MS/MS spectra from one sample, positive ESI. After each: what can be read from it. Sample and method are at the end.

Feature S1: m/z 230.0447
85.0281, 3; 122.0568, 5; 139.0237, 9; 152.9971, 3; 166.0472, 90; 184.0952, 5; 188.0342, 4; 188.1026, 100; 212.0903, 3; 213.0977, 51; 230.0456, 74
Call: The ion is C7H13NNaO4S+. Another ion of the same compound would help confirm this. It comes off at 3.0 min.

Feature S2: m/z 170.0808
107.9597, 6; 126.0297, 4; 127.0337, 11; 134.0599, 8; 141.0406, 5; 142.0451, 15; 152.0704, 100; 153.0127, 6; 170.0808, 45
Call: [M+H]+ of C8H11NO3, probably pyridoxine, Cc1ncc(CO)c(CO)c1O. This scan alone may not settle the call. (p = 0.75). It comes off at 3.0 min.
Chance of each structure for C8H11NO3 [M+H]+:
- pyridoxine, Cc1ncc(CO)c(CO)c1O 0.75
- none of these 0.25
Fragment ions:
- 134.0599 C8H8NO+ (2 H2O lost)
- 152.0704 C8H10NO2+ (H2O lost)
- 170.0808 C8H12NO3+ (precursor)

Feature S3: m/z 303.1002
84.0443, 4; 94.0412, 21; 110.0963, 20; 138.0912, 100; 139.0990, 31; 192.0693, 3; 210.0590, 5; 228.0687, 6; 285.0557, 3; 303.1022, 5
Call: Tentative composition C11H16N3O7+. The selected precursor is its M+1 isotope peak. (p = 0.73). It comes off at 3.0 min.

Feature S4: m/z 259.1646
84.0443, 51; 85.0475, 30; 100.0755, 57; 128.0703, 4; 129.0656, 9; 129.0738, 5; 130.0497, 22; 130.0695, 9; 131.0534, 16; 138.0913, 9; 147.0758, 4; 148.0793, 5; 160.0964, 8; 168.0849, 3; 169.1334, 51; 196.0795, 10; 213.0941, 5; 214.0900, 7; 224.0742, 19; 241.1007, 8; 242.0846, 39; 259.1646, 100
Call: Likely formula C12H22N2O4 ([M+H]+, ion C12H23N2O4+). (p = 0.83). It comes off at 3.0 min.
Chance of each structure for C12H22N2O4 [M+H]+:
- Gln-C7:0, CCCCCCC(=O)NC(CCC(N)=O)C(=O)O 0.32
- 4-methylhexanoylglutamine, CCC(C)CCC(=O)NC(CCC(N)=O)C(=O)O 0.03
- none of these 0.65
Fragment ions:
- 84.0443 C4H6NO+
- 100.0755 C5H10NO+
- 128.0703 C6H10NO2+
- 129.0656 C5H9N2O2+
- 130.0497 C5H8NO3+
- 138.0913 C8H12NO+
- 147.0758 C5H11N2O3+
- 160.0964 C7H14NO3+ (C5H9NO lost)
- 169.1334 C9H17N2O+ (C3H6O3 lost)
- 259.1646 C12H23N2O4+ (precursor)

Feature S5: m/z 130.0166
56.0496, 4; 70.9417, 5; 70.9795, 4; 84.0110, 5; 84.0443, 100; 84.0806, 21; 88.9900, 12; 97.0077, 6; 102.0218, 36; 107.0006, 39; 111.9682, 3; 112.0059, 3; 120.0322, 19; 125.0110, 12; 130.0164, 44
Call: Losses from the precursor: CO to 102.0218. It comes off at 3.0 min.

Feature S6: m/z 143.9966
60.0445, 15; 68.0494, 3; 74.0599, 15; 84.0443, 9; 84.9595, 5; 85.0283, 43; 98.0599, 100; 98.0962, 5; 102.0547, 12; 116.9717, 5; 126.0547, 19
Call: Unknown. It comes off at 3.0 min.

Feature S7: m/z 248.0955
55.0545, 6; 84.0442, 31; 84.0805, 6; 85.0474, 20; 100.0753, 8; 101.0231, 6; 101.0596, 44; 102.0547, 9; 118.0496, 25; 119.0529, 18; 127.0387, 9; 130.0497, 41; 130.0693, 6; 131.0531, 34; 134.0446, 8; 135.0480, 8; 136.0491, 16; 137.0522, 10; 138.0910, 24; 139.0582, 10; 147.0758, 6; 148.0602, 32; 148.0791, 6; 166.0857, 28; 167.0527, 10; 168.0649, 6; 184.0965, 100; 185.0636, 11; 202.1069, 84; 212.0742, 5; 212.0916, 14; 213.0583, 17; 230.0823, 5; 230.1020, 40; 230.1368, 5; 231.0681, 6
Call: Losses from the precursor: H2O + NH3 to 213.0583, C5H7NO3 to 119.0529. Candidate ion formulas, none certain: C10H18NO4S+ 0.54. If right, neutral C10H17NO4S, [M+H]+. Under C10H18NO4S+: main product ions: 231.0681 C10H15O4S+, 213.0583 C10H13O3S+, 212.0916 C10H14NO4+, 212.0742 C10H14NO2S+, 202.1069 C9H16NO4+, 185.0636 C9H13O2S+, 184.0965 C9H14NO3+, 168.0649 C8H10NO3+, 167.0527 C9H11OS+, 166.0857 C9H12NO2+, 148.0791 C6H14NOS+, 148.0602 C5H10NO4+, 139.0582 C8H11S+, 138.0910 C8H12NO+, 135.0480 C5H11O2S+, 134.0446 C4H8NO4+, 131.0531 C6H11OS+, 130.0693 C6H12NS+, 130.0497 C5H8NO3+, 127.0387 C6H7O3+, 119.0529 C5H11OS+, 118.0496 C4H8NO3+, 102.0547 C4H8NO2+, 101.0596 C5H9O2+, 101.0231 C4H5O3+, 100.0753 C5H10NO+, 84.0805 C5H10N+, 84.0442 C4H6NO+, 55.0545 C4H7+. It comes off at 3.0 min.

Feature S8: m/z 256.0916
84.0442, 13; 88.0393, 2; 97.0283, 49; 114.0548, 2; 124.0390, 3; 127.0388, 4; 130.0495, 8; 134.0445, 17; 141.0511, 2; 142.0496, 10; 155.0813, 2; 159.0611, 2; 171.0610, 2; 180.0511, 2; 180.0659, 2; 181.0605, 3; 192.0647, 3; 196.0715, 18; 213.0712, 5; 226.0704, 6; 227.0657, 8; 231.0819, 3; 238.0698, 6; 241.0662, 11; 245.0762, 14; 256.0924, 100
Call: Losses from the precursor: C2H4O2 to 196.0715. Fragments with one fitting formula: 142.0496 C6H8NO3+, 130.0495 C5H8NO3+, 127.0388 C6H7O3+, 124.0390 C6H6NO2+, 97.0283 C5H5O2+, 84.0442 C4H6NO+. Possible markers: 84.0442 (glutamate or glutamine fragment). It comes off at 3.0 min.

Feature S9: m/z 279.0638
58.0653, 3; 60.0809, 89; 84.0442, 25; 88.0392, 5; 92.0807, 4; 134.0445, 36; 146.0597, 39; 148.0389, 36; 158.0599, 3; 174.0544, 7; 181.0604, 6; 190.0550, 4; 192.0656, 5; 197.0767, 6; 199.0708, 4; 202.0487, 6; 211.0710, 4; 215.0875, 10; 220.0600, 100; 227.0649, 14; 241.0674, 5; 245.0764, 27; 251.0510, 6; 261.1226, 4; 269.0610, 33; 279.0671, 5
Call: Losses from the precursor: H2S to 245.0764. Fragments with one fitting formula: 84.0442 C4H6NO+, 60.0809 C3H10N+. Possible markers: 84.0442 (glutamate or glutamine fragment). It comes off at 3.1 min.

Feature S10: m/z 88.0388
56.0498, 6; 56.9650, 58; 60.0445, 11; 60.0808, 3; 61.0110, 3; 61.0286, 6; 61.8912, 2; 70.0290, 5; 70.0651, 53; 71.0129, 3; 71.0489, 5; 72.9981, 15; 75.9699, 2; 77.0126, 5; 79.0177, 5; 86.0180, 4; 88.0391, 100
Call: Tentative composition C3H6NO2+. It comes off at 3.1 min.

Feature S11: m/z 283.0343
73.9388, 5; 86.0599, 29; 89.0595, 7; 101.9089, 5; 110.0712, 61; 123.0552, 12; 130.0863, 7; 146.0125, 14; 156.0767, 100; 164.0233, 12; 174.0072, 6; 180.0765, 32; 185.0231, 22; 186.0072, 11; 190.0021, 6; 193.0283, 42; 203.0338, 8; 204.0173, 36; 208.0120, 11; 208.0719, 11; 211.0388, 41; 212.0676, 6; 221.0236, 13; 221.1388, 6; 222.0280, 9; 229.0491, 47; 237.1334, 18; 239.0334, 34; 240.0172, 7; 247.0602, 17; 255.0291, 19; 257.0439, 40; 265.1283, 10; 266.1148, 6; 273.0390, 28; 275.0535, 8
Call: Fragments with one fitting formula: 130.0863 C6H12NO2+, 123.0552 C6H7N2O+, 89.0595 C4H9O2+, 86.0599 C4H8NO+. It comes off at 3.1 min.

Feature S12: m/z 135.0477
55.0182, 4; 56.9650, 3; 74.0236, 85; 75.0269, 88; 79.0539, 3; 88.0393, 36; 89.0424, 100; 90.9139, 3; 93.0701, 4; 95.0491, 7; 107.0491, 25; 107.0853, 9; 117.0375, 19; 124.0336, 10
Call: Likely formula C5H10O2S ([M+H]+, ion C5H11O2S+). (p = 0.72). It comes off at 3.1 min.
Chance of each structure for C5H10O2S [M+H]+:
- Methyl 3-(methylthio)propionate, COC(=O)CCSC 0.10
- none of these 0.90
Fragment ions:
- 75.0269 C3H7S+ (C2H4O2 lost)
- 89.0424 C4H9S+ (CH2O2 lost)
- 117.0375 C5H9OS+ (H2O lost)

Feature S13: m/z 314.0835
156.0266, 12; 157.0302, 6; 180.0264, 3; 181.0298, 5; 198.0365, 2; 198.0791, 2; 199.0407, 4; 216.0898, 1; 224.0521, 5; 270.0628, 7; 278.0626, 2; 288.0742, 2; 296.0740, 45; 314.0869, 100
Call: Losses from the precursor: H2O to 296.0740. Candidate ion formulas, none certain: C11H17NNaO8+ 0.73; C11H15F3NO6+ 0.12. If right, neutral C11H17NO8, [M+Na]+. Under C11H17NNaO8+: main product ions: 296.0740 C11H15NNaO7+, 224.0521 C8H11NNaO5+, 198.0365 C6H9NNaO5+, 180.0264 C6H7NNaO4+, 156.0266 C4H7NNaO4+. It comes off at 3.1 min.

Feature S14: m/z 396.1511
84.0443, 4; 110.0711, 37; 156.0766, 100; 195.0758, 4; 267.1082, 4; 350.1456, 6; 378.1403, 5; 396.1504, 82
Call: [M+H-H2O]+ of C16H23N5O8; a weak lead is NC(CCC(=O)O)C(=O)NC(CCC(=O)O)C(=O)NC(Cc1cnc[nH]1)C(=O)O or something close to it. Likely class: Polypeptides. (p = 0.52). It comes off at 3.1 min.
Chance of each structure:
- NC(CCC(=O)O)C(=O)NC(CCC(=O)O)C(=O)NC(Cc1cnc[nH]1)C(=O)O as [M+H-H2O]+ 0.30
- O=C(O)CCC(NC(=O)C1CCC(=O)N1)C(=O)NC(Cc1cnc[nH]1)C(=O)O as [M+H]+ (in silico) 0.09
- none of these 0.61
Fragment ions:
- 110.0711 C5H8N3+
- 156.0766 C6H10N3O2+
- 350.1456 C15H20N5O5+ (CH2O2 lost)
- 378.1403 C16H20N5O6+ (H2O lost)
- 396.1504 C16H22N5O7+ (precursor)

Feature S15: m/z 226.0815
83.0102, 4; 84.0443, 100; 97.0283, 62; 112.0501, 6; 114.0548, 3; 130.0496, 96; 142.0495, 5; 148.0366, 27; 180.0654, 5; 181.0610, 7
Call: Tentative composition C9H12N3O4+. (p = 0.75). It comes off at 3.1 min.
Chance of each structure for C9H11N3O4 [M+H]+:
- Ancitabine, N=c1ccn2c(n1)OC1C(O)C(CO)OC12 0.22
- none of these 0.78
Fragment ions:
- 84.0443 C4H6NO+
- 97.0283 C5H5O2+
- 112.0501 C4H6N3O+
- 130.0496 C5H8NO3+ (C4H4N2O lost)
- 142.0495 C6H8NO3+ (C3H4N2O lost)
- 181.0610 C8H9N2O3+ (CH3NO lost)

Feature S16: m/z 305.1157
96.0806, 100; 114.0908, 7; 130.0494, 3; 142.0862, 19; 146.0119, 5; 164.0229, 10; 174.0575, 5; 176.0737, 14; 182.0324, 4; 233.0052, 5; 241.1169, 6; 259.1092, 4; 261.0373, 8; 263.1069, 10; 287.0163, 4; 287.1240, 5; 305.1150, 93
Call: Likely formula C12H20N2O5S ([M+H]+, ion C12H21N2O5S+). Likely class: Carboxylic acids and derivatives. (p = 0.79). It comes off at 3.2 min.
Chance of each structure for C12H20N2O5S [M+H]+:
- CC1(C(=O)O)CCCN1CC(=O)NC1CCS(=O)(=O)C1 0.05
- CC(=O)NC(CCC(C)C1NC(C(=O)O)CS1)C(=O)O 0.04
- CC1CCN(CC(=O)NC2CCS(=O)(=O)C2)C1C(=O)O 0.04
- none of these 0.87
Fragment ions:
- 96.0806 C6H10N+
- 114.0908 C6H12NO+
- 142.0862 C7H12NO2+
- 174.0575 C7H12NO2S+
- 176.0737 C7H14NO2S+
- 305.1150 C12H21N2O5S+ (precursor)

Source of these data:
Species: Homo sapiens
Preparation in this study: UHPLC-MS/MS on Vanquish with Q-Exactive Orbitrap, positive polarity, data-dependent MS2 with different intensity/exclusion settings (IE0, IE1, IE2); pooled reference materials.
Run details: material: meconium; method: LC-MS/MS positive, data-dependent MS2 setting IE2
Project: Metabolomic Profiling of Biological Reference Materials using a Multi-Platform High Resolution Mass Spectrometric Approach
